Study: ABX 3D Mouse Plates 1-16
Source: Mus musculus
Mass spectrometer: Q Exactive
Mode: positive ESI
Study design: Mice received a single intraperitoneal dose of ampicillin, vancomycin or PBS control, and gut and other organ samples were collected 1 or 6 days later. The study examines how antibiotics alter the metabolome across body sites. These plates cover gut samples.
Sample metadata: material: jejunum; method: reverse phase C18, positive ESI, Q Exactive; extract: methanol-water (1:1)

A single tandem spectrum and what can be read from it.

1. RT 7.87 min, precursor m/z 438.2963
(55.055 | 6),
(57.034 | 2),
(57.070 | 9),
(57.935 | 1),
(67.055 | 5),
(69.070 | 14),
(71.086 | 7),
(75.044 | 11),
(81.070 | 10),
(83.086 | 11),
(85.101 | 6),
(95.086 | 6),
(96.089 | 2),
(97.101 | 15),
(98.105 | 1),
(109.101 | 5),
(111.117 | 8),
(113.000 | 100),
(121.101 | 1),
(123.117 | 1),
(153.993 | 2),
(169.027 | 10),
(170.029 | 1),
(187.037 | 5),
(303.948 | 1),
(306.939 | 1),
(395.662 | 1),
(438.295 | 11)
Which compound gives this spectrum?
Best ion formula, uncertain: C21H45NO6P+. A better scan would help confirm this. Estimated probability 0.65.
Peak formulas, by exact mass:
  55.055: C4H7+
  57.070: C4H9+
  67.055: C5H7+
  69.070: C5H9+
  71.086: C5H11+
  75.044: C3H7O2+
  81.070: C6H9+
  83.086: C6H11+
  85.101: C6H13+
  95.086: C7H11+
  97.101: C7H13+
  109.101: C8H13+
  111.117: C8H15+
  113.000: CH6O4P+
  169.027: C4H10O5P+
  187.037: C4H12O6P+
  438.295: C21H45NO6P+ (precursor)
